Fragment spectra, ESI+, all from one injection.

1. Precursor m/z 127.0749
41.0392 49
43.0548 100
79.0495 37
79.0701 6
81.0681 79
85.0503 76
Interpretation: Ion C7H11O2+, likely [M+H]+ of C7H10O2; structure open. tR 91.7 min.

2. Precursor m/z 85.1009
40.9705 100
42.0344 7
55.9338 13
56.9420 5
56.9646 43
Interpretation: Ion formula C6H13+; adduct and structure open. Another ion of the same compound would help confirm this. Some main peaks are unassigned, so the spectrum may be mixed. tR 87.1 min.

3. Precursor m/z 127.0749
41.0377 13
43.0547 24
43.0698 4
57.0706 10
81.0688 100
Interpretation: Ion C7H11O2+, likely [M+H]+ of C7H10O2; structure open. tR 90.9 min.

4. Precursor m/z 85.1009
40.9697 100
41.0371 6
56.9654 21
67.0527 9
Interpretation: Tentative composition C6H13+. May be an in-source fragment. Some main peaks are unassigned, so the spectrum may be mixed. tR 88.2 min.

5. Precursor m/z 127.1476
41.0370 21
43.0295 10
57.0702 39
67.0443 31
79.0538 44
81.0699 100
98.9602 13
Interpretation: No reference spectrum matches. No formula scored well. Low-mass fragments fit 57.0702 C4H9+. tR 90.9 min.

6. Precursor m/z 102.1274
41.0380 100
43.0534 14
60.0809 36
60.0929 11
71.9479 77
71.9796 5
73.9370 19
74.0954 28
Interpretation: [M+H]+ of C6H15N; best candidate, uncertain: hexylamine, CCCCCCN. Likely class: Organonitrogen compounds. tR 86.3 min.
Candidates for C6H15N [M+H]+, with the chance of each: hexylamine, CCCCCCN (0.56) | Triethylamine, CCN(CC)CC (0.07) | Diisopropylamine, CC(C)NC(C)C (0.06) | something else (0.31)

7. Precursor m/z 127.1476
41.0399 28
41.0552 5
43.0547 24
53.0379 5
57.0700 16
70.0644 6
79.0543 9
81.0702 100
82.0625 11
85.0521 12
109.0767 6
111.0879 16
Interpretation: Tentative composition C9H19+. This scan alone may not settle the call. Some main peaks are unassigned, so the spectrum may be mixed. tR 90.2 min.

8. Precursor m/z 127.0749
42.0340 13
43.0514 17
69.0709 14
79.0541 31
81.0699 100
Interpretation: Ion C7H11O2+, likely [M+H]+ of C7H10O2; structure open. tR 89.2 min.

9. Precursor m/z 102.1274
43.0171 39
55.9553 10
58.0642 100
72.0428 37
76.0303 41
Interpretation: Ion C6H16N+, likely [M+H]+ of C6H15N; structure open. Some main peaks are unassigned, so the spectrum may be mixed. tR 89.1 min.

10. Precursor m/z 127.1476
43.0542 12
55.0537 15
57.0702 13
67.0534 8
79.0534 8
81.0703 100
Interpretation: Ion formula C9H19+; adduct and structure open. Some main peaks are unassigned, so the spectrum may be mixed. tR 88.0 min.

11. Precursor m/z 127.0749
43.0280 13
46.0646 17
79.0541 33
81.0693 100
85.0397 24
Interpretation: Ion C7H11O2+, likely [M+H]+ of C7H10O2; structure open. tR 87.0 min.

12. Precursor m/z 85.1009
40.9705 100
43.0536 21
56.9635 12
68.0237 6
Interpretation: Ion formula C6H13+; adduct and structure open. Some main peaks are unassigned, so the spectrum may be mixed. tR 87.7 min.

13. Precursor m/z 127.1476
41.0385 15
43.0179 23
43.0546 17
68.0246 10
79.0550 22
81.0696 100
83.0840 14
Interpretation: Tentative composition C9H19+. This spectrum alone may not be enough to confirm it. Some main peaks are unassigned, so the spectrum may be mixed. tR 87.5 min.

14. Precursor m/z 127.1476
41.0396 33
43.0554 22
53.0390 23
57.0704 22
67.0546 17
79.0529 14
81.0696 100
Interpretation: Ion formula C9H19+; adduct and structure open. tR 87.0 min.

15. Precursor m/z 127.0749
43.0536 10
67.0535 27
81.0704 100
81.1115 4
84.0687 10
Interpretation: Ion C7H11O2+, likely [M+H]+ of C7H10O2; structure open. tR 89.8 min.

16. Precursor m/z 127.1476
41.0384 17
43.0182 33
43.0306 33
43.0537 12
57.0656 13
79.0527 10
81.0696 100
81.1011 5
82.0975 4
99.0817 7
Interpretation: Tentative composition C9H19+. This spectrum alone may not be enough to confirm it. Some main peaks are unassigned, so the spectrum may be mixed. tR 89.7 min.

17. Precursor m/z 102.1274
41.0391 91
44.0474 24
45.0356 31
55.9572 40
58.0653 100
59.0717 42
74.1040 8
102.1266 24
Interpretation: Ion C6H16N+, likely [M+H]+ of C6H15N; structure open. Likely class: Organonitrogen compounds. tR 90.1 min.

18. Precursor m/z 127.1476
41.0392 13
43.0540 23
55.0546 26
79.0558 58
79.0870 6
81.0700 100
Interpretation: Ion formula C9H19+; adduct and structure open. Some main peaks are unassigned, so the spectrum may be mixed. tR 91.4 min.

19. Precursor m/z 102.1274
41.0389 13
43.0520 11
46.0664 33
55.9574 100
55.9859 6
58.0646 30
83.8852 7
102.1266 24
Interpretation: Ion formula C6H16N+; adduct and structure open. This scan alone may not settle the call. Some main peaks are unassigned, so the spectrum may be mixed. tR 88.5 min.

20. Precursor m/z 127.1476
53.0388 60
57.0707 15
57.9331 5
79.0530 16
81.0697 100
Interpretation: Ion formula C9H19+; adduct and structure open. Some main peaks are unassigned, so the spectrum may be mixed. tR 86.4 min.

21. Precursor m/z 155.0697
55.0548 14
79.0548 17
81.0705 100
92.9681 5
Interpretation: Ion C8H11O3+, likely [M+H]+ of C8H10O3; structure open. tR 89.4 min.
Candidates for C8H10O3 [M+H]+, with the chance of each: Terrein, CCCC1CC(=O)C(=O)C1=O (0.23) | something else (0.77)

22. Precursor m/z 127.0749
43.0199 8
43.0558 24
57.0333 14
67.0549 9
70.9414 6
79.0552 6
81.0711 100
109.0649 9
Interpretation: Tentative composition C7H11O2+. This spectrum alone may not be enough to confirm it. tR 88.0 min.

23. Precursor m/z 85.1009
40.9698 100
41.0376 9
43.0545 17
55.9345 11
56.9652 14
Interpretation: Ion formula C6H13+; adduct and structure open. Some main peaks are unassigned, so the spectrum may be mixed. tR 86.5 min.

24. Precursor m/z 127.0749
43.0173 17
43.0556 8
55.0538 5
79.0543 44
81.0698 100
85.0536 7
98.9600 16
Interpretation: Ion C7H11O2+, likely [M+H]+ of C7H10O2; structure open. tR 87.5 min.

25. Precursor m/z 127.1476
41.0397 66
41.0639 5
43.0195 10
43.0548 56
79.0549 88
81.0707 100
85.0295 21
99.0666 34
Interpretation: Ion formula C9H19+; adduct and structure open. Some main peaks are unassigned, so the spectrum may be mixed. tR 88.6 min.

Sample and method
Organism: Homo sapiens
MS platform: 6545 Q-TOF LC/MS
This injection: blank injection
Title: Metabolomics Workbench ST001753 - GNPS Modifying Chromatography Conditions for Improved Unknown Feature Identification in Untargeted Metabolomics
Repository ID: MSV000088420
